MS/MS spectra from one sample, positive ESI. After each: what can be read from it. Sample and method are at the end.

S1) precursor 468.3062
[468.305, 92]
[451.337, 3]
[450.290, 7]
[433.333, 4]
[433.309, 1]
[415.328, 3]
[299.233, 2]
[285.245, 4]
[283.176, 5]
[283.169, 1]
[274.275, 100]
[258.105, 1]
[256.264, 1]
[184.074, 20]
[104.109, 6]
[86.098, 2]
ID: Formula candidates: C22H47NO7P+, score 0.26; C24H42N3O6+, score 0.09. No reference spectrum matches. RT = 1.2 min

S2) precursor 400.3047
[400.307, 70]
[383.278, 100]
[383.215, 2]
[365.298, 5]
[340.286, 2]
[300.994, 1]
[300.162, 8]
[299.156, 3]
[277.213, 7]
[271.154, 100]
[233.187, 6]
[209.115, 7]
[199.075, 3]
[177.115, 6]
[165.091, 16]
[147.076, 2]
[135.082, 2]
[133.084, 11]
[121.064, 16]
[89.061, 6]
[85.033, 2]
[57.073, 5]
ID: Tentatively Triton X-45(n=4), CC(C)(C)CC(C)(C)c1ccc(OCCOCCOCCOCCO)cc1 (C22H38O5, [M+NH4]+). Estimated probability 0.69. RT = 1.3 min.
Peaks: 400.307 C22H42NO5+ (precursor); 383.278 C22H39O5+ loss of NH3; 271.154 C14H23O5+ loss of C8H19N; 165.091 C10H13O2+; 121.064 C8H9O+
Ranked candidates for C22H38O5 [M+NH4]+: 0.69 Triton X-45(n=4), CC(C)(C)CC(C)(C)c1ccc(OCCOCCOCCOCCO)cc1; 0.03 CCCCCC(C)(C)c1ccc(OCCOCCOCCOCCO)cc1; 0.28 none of these

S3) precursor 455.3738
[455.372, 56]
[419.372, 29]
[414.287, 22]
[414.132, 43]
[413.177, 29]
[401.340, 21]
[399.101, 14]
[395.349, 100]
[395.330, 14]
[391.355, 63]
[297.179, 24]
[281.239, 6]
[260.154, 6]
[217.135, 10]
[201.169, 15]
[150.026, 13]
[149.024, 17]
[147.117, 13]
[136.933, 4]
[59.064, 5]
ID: Ion formula probably C27H51O5+. Another ion of the same compound would help confirm this. RT = 1.3 min

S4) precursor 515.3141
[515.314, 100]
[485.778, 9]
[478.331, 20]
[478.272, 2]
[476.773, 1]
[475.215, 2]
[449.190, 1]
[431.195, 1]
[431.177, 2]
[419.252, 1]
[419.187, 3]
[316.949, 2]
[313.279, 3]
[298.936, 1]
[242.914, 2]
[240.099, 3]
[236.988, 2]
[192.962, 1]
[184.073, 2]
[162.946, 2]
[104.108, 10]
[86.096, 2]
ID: Fragments with one fitting formula: 104.108 C5H14NO+, 86.096 C5H12N+. Commonly read as 104.108 (choline), though other structures fit. No formula scored well. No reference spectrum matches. RT = 1.7 min

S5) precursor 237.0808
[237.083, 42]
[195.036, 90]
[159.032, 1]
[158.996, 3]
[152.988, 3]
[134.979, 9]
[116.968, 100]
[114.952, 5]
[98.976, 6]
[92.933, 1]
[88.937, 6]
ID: Probably not a sample metabolite as such: calcium adduct ion, CaC8H21O3S+. Estimated probability 0.93. RT = 1.9 min

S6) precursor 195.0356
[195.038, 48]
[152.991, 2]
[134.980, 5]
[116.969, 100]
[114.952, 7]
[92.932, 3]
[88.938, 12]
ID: Likely inorganic or metal-containing ion. Estimated probability 0.80. RT = 2.0 min

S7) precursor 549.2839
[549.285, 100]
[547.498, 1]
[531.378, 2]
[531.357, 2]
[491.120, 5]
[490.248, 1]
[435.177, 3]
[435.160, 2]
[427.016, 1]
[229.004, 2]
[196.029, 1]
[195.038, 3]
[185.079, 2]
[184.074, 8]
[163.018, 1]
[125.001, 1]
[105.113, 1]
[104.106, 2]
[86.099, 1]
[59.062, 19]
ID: Fragments with one fitting formula: 105.113 C3H13N4+, 104.106 C5H14NO+. No formula scored well. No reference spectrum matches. RT = 2.0 min

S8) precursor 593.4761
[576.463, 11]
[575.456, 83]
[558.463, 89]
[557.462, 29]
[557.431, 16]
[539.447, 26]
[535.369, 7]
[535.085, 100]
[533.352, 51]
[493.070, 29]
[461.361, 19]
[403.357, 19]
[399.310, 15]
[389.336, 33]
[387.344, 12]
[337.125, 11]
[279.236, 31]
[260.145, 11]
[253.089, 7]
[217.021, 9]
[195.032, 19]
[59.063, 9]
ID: The ion is C36H65O6+. This scan alone may not settle the call. RT = 2.0 min

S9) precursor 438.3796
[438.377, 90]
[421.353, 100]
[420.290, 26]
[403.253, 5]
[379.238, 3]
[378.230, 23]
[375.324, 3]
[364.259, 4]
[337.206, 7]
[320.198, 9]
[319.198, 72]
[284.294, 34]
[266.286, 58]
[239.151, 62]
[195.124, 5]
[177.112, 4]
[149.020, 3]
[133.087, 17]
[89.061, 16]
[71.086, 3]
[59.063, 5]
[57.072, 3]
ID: The ion is C23H52NO6+. This scan alone may not settle the call. RT = 2.0 min

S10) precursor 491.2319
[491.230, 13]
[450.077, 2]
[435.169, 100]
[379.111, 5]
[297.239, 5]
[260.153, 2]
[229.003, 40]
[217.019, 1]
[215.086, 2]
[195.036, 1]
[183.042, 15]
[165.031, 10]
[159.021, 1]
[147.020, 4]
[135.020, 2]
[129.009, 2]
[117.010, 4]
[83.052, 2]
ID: Ion formula probably C23H41O7P2+. Likely class: Benzene and substituted derivatives. Estimated probability 0.59. RT = 2.0 min.
Peaks: 491.230 C23H41O7P2+ (precursor); 435.169 C19H33O7P2+ loss of C4H8; 229.003 C5H11O6P2+; 165.031 C5H10O4P+; 147.020 C5H8O3P+

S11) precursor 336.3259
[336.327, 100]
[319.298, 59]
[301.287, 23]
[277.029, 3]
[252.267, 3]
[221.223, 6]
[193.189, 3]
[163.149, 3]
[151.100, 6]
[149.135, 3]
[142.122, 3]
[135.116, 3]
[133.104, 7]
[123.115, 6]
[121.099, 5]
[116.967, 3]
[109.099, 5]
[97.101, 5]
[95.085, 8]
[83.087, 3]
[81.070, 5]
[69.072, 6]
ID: Ion formula probably C22H42NO+. This scan alone may not settle the call. Estimated probability 0.87. RT = 2.0 min.
Peaks: 336.327 C22H42NO+ (precursor); 319.298 C22H39O+ loss of NH3; 163.149 C12H19+ loss of C10H23NO; 97.101 C7H13+; 95.085 C7H11+; 83.087 C6H11+; 81.070 C6H9+

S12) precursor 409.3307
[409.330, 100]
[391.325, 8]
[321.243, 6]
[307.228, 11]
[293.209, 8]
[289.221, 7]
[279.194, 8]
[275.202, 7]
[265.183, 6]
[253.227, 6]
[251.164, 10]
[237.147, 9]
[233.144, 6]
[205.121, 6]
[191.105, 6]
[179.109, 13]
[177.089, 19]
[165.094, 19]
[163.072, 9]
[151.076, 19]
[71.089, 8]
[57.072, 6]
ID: Ion formula probably C25H45O4+. This scan alone may not settle the call. RT = 2.0 min

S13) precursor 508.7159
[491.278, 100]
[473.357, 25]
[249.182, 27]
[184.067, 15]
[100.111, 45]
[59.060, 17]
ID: Fragments with one fitting formula: 100.111 C6H14N+, 59.060 C2H7N2+. No formula scored well. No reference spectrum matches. RT = 2.1 min

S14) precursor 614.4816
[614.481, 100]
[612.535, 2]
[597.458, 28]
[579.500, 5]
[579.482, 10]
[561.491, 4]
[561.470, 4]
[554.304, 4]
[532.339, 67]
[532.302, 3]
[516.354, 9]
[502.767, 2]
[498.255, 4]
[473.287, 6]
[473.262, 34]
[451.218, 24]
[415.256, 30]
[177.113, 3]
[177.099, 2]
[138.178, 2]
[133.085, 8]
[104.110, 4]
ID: Ion formula probably C31H68NO10+. This scan alone may not settle the call. RT = 2.1 min

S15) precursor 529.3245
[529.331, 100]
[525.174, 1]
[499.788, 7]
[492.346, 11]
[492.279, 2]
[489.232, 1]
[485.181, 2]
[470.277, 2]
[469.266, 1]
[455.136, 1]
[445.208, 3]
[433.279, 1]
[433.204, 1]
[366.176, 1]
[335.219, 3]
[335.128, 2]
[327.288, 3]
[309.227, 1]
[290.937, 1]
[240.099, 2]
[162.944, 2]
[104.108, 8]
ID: Fragments with one fitting formula: 104.108 C5H14NO+. Commonly read as 104.108 (choline), though other structures fit. No formula scored well. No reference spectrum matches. RT = 2.1 min

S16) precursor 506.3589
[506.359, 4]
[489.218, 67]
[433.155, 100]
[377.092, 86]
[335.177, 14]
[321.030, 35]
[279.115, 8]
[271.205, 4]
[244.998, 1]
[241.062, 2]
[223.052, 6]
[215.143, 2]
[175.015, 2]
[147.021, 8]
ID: Ion formula probably C26H53NO6P+. Much of the strong signal is not assigned to this ion. RT = 2.1 min

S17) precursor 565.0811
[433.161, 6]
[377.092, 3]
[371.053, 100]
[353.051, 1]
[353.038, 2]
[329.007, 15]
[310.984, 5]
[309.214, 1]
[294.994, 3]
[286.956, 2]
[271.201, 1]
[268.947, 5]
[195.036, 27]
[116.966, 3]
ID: Formula candidates: C16H27N2O16P2+, score 0.29. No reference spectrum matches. RT = 2.2 min

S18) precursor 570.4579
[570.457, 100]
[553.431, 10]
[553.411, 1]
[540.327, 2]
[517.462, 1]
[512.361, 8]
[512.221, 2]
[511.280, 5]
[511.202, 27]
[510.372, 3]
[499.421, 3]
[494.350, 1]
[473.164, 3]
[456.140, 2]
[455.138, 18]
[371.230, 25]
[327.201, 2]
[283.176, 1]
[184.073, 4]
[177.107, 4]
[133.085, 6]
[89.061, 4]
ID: The ion is C29H64NO9+. This scan alone may not settle the call. RT = 2.2 min

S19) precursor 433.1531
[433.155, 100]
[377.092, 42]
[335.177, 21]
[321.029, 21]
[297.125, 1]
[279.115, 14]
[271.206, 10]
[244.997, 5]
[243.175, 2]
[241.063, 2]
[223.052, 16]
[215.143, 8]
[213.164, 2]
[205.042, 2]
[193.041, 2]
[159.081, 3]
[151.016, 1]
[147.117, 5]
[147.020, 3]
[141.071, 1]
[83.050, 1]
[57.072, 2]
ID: Precursor loses C4H8 to 377.092, H3PO4 to 335.177. Fragments with one fitting formula: 147.117 C11H15+. No formula scored well. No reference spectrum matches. RT = 2.2 min

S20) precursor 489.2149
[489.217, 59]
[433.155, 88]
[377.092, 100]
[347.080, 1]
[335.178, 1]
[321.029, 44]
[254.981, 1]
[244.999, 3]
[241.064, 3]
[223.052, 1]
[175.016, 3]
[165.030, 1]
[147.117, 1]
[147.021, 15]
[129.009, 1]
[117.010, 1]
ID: Ion formula probably C23H39O7P2+. Another ion of the same compound would help confirm this. Estimated probability 0.76. RT = 2.2 min.
Peaks: 489.217 C23H39O7P2+ (precursor); 433.155 C19H31O7P2+ loss of C4H8; 377.092 C15H23O7P2+ loss of C8H16; 321.029 C11H15O7P2+ loss of C12H24; 147.021 C5H8O3P+

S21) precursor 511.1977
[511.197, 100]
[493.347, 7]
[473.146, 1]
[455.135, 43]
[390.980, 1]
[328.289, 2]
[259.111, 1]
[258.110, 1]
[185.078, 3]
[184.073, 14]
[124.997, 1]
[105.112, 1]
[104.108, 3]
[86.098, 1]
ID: Precursor loses C4H8 to 455.135. Fragments with one fitting formula: 104.108 C5H14NO+. No formula scored well. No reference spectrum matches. RT = 2.2 min

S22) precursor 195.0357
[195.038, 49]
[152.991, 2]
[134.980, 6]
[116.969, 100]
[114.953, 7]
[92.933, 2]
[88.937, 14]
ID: Likely inorganic or metal-containing ion. Estimated probability 0.80. RT = 2.3 min

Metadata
Organism or sample type: Homo sapiens
Run details: clinical group: bipolar disorder (type I); method: positive mode QTOF; material: fasted plasma
Data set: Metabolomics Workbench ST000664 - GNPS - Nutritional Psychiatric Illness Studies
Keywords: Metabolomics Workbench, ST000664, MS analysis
